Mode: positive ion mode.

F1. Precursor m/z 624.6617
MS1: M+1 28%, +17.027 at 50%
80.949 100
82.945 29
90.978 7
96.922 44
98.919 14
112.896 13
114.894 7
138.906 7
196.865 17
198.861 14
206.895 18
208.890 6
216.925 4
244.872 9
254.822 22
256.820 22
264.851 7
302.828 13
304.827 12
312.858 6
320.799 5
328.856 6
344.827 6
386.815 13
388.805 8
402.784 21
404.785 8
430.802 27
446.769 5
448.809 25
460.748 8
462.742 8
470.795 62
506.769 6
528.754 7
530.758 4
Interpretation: Likely inorganic or metal-containing ion. RT 1.1 min. Energy setting: 30.

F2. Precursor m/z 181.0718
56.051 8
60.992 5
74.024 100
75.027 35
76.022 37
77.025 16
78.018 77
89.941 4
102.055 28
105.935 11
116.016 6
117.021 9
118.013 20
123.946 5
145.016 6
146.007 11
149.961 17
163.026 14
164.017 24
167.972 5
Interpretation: Ion C6H14NO3S+, likely [M+H]+ of C6H13NO3S; structure open. Likely class: Carboxylic acids and derivatives. What was isolated is the M+1 isotope of that ion. RT 1.7 min. Energy setting: 30.

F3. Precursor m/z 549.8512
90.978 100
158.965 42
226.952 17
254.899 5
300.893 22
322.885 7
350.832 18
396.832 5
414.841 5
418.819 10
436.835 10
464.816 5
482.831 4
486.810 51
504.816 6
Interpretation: Likely inorganic or metal-containing ion. RT 1.1 min. Energy setting: 30.

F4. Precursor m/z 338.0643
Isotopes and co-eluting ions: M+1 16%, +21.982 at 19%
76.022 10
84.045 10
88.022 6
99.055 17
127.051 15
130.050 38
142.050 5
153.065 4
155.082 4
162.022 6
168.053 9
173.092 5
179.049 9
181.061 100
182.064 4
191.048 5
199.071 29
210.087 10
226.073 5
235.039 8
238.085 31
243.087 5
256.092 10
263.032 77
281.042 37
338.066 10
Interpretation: Fragments with one fitting formula: 130.050 C5H8NO3+, 99.055 C4H7N2O+. Formula: undetermined. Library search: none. RT 1.8 min. Energy setting: 30.

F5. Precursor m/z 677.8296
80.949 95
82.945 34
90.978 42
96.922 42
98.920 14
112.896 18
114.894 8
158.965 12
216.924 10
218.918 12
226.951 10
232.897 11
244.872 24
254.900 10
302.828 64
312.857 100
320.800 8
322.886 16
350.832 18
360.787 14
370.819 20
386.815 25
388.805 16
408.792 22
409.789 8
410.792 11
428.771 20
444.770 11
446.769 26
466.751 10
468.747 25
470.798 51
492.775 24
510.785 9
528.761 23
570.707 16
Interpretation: Likely inorganic or metal-containing ion. RT 1.1 min. Energy setting: 30.

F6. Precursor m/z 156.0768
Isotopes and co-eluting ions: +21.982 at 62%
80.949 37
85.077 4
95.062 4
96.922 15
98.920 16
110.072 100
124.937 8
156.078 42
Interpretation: [M+H]+ of C6H9N3O2; best candidate, uncertain: histidine, NC(Cc1c[nH]cn1)C(=O)O. RT 1.1 min. Energy setting: 30.
Fragment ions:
156.078 C6H10N3O2+ (precursor)
110.072 C5H8N3+ loss of CH2O2
95.062 C5H7N2+ loss of CH3NO2
85.077 C4H9N2+ loss of C2HNO2
Ranked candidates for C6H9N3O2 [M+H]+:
histidine, NC(Cc1c[nH]cn1)C(=O)O 0.69
2-(2-amino-1H-imidazol-5-yl)propanoic acid, CC(C(=O)O)c1cnc(N)[nH]1 0.04
not listed 0.27

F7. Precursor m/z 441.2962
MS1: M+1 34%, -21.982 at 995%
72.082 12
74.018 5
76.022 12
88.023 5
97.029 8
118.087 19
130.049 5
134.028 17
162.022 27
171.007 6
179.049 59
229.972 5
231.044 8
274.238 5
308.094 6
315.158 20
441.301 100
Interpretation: Ion formula C26H42NaO4+; adduct and structure open. This ion alone may not settle the call. RT 1.6 min. Energy setting: 30.

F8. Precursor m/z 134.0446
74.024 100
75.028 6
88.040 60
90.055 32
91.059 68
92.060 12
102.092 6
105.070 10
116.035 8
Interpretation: [M+H]+ of C4H7NO4, probably Aspartic acid, NC(CC(=O)O)C(=O)O. RT 1.2 min. Energy setting: 30.
Fragment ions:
116.035 C4H6NO3+ loss of H2O
90.055 C3H8NO2+ loss of CO2
88.040 C3H6NO2+ loss of CH2O2
74.024 C2H4NO2+ loss of C2H4O2
Ranked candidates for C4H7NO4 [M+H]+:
Aspartic acid, NC(CC(=O)O)C(=O)O 0.76
2-acetyloxy-2-aminoacetic acid, CC(=O)OC(N)C(=O)O 0.03
not listed 0.21

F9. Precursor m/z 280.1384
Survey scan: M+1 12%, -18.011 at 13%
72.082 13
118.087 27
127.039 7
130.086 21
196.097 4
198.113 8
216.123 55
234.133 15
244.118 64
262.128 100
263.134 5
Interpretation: Ion C11H22NO7+, likely [M+H]+ of C11H21NO7; structure open. RT 1.6 min. Energy setting: 30.
Fragment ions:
244.118 C11H18NO5+ loss of 2 H2O
216.123 C10H18NO4+ loss of CH2O2 + H2O
198.113 C10H16NO3+ loss of CH6O4
196.097 C10H14NO3+ loss of CH8O4
130.086 C6H12NO2+
127.039 C6H7O3+
118.087 C5H12NO2+
72.082 C4H10N+
Ranked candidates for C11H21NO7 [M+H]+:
N-(1-Deoxy-1-fructosyl)valine, CC(C)C(NCC1(O)OC(CO)C(O)C1O)C(=O)O 0.16
CC(C)C(NCC(=O)C(O)C(O)C(O)CO)C(=O)O 0.08
N-(1-deoxy-fructopyranos-1-yl)-valine betaine, CC(C)C(NCC1(O)OCC(O)C(O)C1O)C(=O)O 0.07
not listed 0.69

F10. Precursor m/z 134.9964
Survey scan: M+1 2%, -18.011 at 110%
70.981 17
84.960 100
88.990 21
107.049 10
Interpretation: Likely inorganic or metal-containing ion. This scan alone may not settle the call. RT 1.0 min. Energy setting: 30.

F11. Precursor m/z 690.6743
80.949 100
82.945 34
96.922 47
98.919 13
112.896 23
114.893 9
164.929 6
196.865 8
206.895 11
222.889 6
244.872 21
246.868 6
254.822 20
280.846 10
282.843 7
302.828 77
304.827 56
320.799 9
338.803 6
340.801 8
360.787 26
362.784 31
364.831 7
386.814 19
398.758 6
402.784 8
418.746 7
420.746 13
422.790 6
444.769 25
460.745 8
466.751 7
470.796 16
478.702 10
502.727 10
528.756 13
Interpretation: Likely inorganic or metal-containing ion. RT 1.1 min. Energy setting: 30.

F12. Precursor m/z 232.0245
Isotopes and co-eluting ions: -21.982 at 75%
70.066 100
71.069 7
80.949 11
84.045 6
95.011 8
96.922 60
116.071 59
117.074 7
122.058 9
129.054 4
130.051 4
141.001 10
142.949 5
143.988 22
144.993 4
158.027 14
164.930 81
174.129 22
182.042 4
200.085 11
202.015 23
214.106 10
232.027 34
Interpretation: Ion formula probably C6H11NNaO5S+. This ion alone may not settle the call. RT 1.4 min. Energy setting: 30.

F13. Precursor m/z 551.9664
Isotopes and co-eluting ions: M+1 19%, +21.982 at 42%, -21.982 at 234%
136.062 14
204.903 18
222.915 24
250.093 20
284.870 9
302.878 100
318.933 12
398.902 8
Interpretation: Likely inorganic or metal-containing ion. RT 1.5 min. Energy setting: 30.

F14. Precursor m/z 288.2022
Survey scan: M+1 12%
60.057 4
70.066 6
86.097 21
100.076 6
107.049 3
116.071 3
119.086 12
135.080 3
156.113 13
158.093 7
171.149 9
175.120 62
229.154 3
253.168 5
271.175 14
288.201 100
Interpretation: Fragments with one fitting formula: 158.093 C6H12N3O2+, 86.097 C5H12N+. Commonly read as 86.097 (leucine or isoleucine immonium), though other structures fit. Formula: undetermined. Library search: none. RT 1.6 min. Energy setting: 30.

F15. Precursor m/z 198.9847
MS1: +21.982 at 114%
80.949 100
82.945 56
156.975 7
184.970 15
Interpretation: Likely inorganic or metal-containing ion. RT 1.1 min. Energy setting: 30.

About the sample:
Organism: Homo sapiens
Acquired on: Agilent 6545 QTOF
Sample metadata: extract: 80% methanol; genotype: KDM2B knockdown (shKDM2B); strain: MDA-MB-231; material: breast cancer cells; chromatography: Reversed phase; Agilent InfityLab Poroshell 120 SB-C18 (100 x 2.1mm, 2.7um)
Title: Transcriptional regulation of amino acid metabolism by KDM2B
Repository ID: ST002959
